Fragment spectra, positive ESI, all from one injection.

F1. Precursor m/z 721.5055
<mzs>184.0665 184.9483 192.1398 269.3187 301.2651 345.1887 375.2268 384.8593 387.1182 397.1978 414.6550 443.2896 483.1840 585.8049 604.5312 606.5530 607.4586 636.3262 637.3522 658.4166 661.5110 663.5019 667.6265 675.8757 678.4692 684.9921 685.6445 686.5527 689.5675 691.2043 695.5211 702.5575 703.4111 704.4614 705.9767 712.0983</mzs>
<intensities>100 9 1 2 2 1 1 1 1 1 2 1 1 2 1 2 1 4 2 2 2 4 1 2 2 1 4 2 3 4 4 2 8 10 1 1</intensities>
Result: Formula candidates: C38H74O10P+, score 0.08. tR 1291 s.

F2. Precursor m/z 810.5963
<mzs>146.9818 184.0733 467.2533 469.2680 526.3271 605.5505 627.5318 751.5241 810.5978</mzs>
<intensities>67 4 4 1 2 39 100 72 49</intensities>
<ann>"C2H5NaO4P+" "" "" "" "" "" "" "C41H77NaO8P+ (C3H9N lost)" "precursor"</ann>
Result: The ion is C44H86NNaO8P+. A better scan would help confirm this. Confidence 0.92. tR 1323 s.

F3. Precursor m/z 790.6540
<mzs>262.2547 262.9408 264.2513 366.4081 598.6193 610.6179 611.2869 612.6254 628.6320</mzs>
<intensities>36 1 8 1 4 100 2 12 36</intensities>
<ann>"C18H32N+" "" "" "" "" "C39H80NO3+ (C9H8O4 lost)" "" "" ""</ann>
Result: A weak lead: HexCer 42:3;O2, C48H89NO8, [M+H-H2O]+. Confidence 0.50. tR 1351 s.

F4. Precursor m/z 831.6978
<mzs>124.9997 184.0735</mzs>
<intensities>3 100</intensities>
<ann>"" "C5H15NO4P+"</ann>
Result: Best ion formula, uncertain: C47H96N2O7P+. Confidence 0.60. tR 1351 s.

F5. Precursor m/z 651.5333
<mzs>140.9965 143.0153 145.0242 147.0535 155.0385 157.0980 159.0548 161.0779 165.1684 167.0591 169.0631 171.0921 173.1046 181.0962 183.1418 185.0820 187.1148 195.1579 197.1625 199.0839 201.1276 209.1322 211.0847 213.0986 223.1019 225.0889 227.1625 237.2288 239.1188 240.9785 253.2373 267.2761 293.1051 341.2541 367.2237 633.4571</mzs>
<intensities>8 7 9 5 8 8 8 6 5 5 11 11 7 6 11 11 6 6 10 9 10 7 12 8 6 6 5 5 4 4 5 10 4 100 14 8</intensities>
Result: The ion is C43H71O4+. A better scan would help confirm this. Much of the strong signal is not assigned to this ion. tR 1363 s.

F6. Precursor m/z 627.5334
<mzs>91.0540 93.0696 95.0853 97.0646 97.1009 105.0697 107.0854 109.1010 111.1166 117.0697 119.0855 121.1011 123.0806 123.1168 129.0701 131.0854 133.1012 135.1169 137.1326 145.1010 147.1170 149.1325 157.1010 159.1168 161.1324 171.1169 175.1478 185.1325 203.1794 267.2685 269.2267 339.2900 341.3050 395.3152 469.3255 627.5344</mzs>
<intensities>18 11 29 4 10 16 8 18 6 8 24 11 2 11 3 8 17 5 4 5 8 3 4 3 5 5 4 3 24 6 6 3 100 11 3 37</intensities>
<ann>"C7H7+" "C7H9+" "C7H11+" "" "C7H13+" "C8H9+" "C8H11+" "C8H13+" "C8H15+" "C9H9+" "C9H11+" "C9H13+" "" "C9H15+" "" "C10H11+" "C10H13+" "C10H15+" "C10H17+" "C11H13+" "C11H15+" "" "" "" "C12H17+" "C13H15+" "" "" "C15H23+" "C18H35O+" "C20H29+" "" "C21H41O3+" "C24H43O4+" "" "precursor"</ann>
Result: Best ion formula, uncertain: C41H71O4+. tR 1374 s.

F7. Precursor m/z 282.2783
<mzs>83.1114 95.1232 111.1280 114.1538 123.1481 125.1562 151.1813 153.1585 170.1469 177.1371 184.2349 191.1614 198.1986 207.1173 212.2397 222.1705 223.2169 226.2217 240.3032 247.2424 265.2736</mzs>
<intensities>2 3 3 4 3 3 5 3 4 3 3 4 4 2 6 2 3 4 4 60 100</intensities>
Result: Best ion formula, uncertain: C18H36NO+. A better scan would help confirm this. tR 1424 s.

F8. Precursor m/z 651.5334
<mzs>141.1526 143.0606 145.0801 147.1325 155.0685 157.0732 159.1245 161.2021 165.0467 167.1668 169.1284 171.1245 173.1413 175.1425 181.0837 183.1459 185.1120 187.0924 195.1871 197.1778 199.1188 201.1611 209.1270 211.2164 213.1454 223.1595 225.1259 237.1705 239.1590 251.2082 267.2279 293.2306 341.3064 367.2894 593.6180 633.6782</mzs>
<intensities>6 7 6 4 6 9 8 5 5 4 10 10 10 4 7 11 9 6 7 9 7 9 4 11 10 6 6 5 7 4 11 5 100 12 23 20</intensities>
<ann>"" "" "" "" "" "" "" "" "" "" "" "" "" "" "" "" "" "" "" "" "" "" "" "" "" "" "C16H17O+" "" "" "" "" "" "C21H41O3+" "" "" ""</ann>
Result: C43H71O4+; most likely C43H72O5 as [M+H-H2O]+. No structure assigned. A better scan would help confirm this. Confidence 0.88. tR 1436 s.

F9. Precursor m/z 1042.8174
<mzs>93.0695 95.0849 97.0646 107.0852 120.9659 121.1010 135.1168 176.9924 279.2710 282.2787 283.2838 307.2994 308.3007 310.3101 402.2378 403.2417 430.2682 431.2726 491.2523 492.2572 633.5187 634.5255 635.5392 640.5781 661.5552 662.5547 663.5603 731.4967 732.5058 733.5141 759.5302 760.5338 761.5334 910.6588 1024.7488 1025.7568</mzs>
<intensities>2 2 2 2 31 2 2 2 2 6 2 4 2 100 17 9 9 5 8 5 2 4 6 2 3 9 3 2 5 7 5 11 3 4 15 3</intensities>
<ann>"" "" "" "" "" "" "" "" "" "C18H36NO+" "" "" "" "C20H40NO+" "" "" "" "" "" "" "" "" "" "" "" "" "" "" "" "C43H74O7P+" "C45H76O7P+" "C44H75NO7P+" "" "" "" ""</ann>
Result: Best ion formula, uncertain: C63H113NO8P+. Confidence 0.52. tR 1458 s.

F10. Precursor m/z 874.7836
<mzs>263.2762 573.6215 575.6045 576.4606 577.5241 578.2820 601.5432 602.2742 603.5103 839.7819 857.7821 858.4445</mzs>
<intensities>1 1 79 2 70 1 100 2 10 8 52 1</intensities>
<ann>"" "" "" "" "C37H69O4+" "" "C36H73O6+" "" "" "" "" ""</ann>
Result: Best ion formula, uncertain: C55H104NO6+. Likely class: Glycerolipids. Confidence 0.89. tR 1659 s.

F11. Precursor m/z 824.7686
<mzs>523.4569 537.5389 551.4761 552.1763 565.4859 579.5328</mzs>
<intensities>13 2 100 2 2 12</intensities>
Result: Best ion formula, uncertain: C51H102NO6+. Much of the strong signal is not assigned to this ion. tR 1687 s.

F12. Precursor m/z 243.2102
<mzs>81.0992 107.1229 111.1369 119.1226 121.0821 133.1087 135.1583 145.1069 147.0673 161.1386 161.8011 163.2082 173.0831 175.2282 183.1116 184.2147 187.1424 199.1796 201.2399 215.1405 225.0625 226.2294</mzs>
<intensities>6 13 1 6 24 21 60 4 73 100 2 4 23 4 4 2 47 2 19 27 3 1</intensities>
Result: The ion is C18H27+. A better scan would help confirm this. Much of the strong signal is not assigned to this ion. tR 1705 s.

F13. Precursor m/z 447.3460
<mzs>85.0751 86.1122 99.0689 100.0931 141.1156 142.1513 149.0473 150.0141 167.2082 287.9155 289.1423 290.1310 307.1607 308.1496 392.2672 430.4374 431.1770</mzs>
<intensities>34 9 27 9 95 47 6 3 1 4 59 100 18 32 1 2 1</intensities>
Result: Best ion formula, uncertain: C28H47O4+. A better scan would help confirm this. Much of the strong signal is not assigned to this ion. tR 1731 s.

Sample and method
Organism or sample type: Homo sapiens
MS platform: LTQ Velos ETD
Preparation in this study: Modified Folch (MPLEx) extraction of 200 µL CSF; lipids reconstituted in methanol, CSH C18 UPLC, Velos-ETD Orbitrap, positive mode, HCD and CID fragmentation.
This injection: material: cerebrospinal fluid; clinical group: reference population (no known metabolic disease); method: lipidomics LC-MS/MS positive mode
Project: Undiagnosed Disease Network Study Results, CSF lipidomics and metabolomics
